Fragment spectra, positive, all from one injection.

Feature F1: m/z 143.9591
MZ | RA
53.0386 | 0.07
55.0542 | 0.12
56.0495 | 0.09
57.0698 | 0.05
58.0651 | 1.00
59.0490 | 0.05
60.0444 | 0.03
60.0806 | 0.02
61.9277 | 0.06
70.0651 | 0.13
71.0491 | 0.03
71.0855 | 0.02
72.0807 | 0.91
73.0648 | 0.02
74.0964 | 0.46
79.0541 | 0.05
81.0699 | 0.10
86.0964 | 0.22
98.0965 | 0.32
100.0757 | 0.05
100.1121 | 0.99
No confident match or formula. It comes off at 18.2 min.

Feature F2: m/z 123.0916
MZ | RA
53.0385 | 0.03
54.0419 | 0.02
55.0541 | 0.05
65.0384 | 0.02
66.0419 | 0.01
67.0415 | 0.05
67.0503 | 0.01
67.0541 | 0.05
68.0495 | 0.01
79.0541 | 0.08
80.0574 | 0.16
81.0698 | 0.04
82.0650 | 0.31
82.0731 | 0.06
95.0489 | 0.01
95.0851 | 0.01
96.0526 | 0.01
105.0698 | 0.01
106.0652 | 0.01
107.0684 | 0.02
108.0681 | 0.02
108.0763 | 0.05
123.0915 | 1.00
Small ions: 82.0650 C5H8N+, 81.0698 C6H9+, 79.0541 C6H7+, 67.0541 C5H7+, 65.0384 C5H5+, 55.0541 C4H7+, 53.0385 C4H5+. It comes off at 18.2 min.

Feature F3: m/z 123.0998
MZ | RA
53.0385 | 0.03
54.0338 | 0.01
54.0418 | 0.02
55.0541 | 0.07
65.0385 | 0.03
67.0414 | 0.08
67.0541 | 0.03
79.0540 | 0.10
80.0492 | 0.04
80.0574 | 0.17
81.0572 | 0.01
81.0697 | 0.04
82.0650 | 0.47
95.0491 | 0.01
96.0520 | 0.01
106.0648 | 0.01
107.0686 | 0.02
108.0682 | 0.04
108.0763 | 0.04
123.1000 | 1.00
No annotation. It comes off at 18.4 min.

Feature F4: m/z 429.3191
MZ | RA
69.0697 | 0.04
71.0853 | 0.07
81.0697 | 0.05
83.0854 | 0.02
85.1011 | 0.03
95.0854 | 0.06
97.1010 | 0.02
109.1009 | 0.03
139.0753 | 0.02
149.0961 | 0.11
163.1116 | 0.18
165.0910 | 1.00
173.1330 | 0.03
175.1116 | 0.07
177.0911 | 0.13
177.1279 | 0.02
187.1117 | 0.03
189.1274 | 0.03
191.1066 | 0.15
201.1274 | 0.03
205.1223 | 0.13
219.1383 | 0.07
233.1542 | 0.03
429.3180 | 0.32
Small ions: 163.1116 C11H15O+, 149.0961 C10H13O+, 95.0854 C7H11+, 71.0853 C5H11+. It comes off at 18.4 min.

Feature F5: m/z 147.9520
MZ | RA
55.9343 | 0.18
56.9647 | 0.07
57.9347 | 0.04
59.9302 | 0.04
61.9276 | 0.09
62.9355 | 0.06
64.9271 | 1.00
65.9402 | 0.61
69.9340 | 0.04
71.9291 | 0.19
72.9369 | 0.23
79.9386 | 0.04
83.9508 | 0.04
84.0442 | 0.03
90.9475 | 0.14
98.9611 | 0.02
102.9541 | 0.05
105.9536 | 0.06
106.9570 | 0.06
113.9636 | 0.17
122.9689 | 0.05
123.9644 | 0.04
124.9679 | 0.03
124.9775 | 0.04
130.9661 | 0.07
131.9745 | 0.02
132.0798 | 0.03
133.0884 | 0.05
Likely inorganic or metal-containing ion. Estimated probability 0.80. It comes off at 18.5 min.

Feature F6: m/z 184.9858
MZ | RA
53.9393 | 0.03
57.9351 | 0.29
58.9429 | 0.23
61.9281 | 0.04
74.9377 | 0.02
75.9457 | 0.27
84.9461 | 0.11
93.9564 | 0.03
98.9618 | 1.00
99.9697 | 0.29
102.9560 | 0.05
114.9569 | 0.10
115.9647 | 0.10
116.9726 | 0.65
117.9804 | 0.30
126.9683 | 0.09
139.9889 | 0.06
Likely inorganic or metal-containing ion. Estimated probability 0.80. It comes off at 18.5 min.

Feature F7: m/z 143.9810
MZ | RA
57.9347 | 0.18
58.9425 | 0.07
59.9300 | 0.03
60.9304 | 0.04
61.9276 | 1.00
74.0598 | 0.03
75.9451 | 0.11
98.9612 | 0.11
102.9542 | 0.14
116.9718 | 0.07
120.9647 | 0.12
Likely inorganic or metal-containing ion. Estimated probability 0.80. It comes off at 18.5 min.

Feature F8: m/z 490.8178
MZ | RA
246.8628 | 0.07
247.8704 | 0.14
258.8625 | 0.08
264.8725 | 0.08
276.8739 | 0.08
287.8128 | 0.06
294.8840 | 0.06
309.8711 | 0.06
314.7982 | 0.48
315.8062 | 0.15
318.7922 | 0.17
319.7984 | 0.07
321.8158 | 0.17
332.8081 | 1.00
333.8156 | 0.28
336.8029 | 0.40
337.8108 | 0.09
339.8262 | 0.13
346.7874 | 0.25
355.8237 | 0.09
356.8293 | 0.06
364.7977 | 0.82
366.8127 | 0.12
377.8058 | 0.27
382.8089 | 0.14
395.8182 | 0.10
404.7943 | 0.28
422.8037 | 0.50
Likely inorganic or metal-containing ion. Estimated probability 0.80. It comes off at 18.5 min.

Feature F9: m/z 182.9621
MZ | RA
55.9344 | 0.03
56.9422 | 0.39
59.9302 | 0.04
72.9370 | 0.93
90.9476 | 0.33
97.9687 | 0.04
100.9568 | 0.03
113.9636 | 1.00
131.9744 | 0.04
Likely inorganic or metal-containing ion. Estimated probability 0.80. It comes off at 18.5 min.

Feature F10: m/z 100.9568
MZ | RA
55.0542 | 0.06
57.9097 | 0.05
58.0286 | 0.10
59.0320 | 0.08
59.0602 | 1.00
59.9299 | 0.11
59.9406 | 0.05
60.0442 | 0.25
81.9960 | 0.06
No annotation. It comes off at 18.5 min.

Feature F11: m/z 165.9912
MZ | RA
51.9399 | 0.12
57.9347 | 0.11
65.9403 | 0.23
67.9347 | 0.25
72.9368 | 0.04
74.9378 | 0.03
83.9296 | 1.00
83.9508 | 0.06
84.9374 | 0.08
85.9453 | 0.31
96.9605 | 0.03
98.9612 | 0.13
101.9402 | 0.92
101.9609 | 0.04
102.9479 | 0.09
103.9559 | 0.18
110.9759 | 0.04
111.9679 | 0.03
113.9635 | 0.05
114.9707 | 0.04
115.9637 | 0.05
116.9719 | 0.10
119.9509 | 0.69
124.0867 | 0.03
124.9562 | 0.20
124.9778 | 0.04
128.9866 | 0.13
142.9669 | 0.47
Likely inorganic or metal-containing ion. Estimated probability 0.80. It comes off at 18.5 min.

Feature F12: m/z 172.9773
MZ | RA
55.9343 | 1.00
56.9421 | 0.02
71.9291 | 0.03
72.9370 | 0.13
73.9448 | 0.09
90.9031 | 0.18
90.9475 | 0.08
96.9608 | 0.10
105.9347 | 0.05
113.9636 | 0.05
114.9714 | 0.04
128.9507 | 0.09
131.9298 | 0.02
Likely inorganic or metal-containing ion. Estimated probability 0.80. It comes off at 18.5 min.

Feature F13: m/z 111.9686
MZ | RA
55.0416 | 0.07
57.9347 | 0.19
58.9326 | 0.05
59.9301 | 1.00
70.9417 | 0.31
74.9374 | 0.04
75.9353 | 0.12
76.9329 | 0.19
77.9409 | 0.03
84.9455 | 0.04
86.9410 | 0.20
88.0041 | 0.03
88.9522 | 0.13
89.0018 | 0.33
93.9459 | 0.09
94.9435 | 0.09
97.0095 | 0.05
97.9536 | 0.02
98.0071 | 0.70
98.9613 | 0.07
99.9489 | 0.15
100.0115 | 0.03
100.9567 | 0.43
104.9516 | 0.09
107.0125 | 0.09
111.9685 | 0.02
Likely inorganic or metal-containing ion. Estimated probability 0.80. It comes off at 18.5 min.

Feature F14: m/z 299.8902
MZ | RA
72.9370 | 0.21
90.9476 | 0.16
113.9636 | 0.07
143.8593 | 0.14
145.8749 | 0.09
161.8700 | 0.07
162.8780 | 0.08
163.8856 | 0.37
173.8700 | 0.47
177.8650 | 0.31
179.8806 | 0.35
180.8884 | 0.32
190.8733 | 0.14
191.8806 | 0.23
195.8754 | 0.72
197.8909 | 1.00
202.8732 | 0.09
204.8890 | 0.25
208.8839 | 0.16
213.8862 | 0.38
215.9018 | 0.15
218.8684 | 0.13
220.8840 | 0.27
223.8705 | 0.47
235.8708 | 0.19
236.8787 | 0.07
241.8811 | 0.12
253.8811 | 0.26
Likely inorganic or metal-containing ion. Estimated probability 0.80. It comes off at 18.5 min.

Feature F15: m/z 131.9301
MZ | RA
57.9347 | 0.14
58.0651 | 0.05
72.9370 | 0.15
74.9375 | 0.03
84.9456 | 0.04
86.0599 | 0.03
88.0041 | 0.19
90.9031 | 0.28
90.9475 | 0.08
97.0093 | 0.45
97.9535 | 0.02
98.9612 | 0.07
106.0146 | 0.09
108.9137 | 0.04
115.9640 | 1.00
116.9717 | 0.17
Likely inorganic or metal-containing ion. Estimated probability 0.80. It comes off at 18.5 min.

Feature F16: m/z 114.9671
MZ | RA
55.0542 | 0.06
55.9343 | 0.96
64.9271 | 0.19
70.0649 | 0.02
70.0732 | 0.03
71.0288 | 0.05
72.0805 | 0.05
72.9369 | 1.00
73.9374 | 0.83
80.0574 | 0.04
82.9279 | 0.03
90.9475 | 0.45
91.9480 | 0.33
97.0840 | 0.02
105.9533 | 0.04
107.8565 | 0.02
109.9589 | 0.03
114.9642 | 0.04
Likely inorganic or metal-containing ion. Estimated probability 0.80. It comes off at 18.5 min.

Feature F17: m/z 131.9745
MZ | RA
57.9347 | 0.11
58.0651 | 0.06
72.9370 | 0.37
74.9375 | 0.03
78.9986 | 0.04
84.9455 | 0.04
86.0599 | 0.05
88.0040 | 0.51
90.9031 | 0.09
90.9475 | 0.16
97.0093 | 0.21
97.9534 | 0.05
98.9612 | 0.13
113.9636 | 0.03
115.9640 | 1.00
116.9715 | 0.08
Likely inorganic or metal-containing ion. Estimated probability 0.80. It comes off at 18.6 min.

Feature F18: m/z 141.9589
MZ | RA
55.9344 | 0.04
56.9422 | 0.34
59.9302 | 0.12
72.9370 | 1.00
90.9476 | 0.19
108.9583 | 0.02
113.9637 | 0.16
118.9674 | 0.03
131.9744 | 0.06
Likely inorganic or metal-containing ion. Estimated probability 0.80. It comes off at 18.6 min.

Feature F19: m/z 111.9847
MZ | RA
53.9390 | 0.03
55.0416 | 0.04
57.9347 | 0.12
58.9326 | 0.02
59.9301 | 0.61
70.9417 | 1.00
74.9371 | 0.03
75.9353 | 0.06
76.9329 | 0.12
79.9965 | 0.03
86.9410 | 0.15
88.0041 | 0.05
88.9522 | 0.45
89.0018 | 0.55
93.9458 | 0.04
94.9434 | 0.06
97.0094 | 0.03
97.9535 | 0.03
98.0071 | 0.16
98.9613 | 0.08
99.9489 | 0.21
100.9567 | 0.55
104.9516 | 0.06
Likely inorganic or metal-containing ion. Estimated probability 0.80. It comes off at 18.6 min.

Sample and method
Organism: Piper
Instrument: Orbitrap ID-X
Preparation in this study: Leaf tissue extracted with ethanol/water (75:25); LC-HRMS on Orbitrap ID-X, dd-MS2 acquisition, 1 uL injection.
Study design: Twenty-seven Piper species were profiled by untargeted LC-HRMS to survey their chemistry, especially alkaloids. Leaf extracts were analysed in data-dependent acquisition mode. Each run is a different species.
This injection: method: LC-HRMS Orbitrap ID-X, dd-MS2, 1 uL injection; material: leaf; extract: ethanol/water 75:25
Title: Piper Plants LC-HRMS Screening
Keywords: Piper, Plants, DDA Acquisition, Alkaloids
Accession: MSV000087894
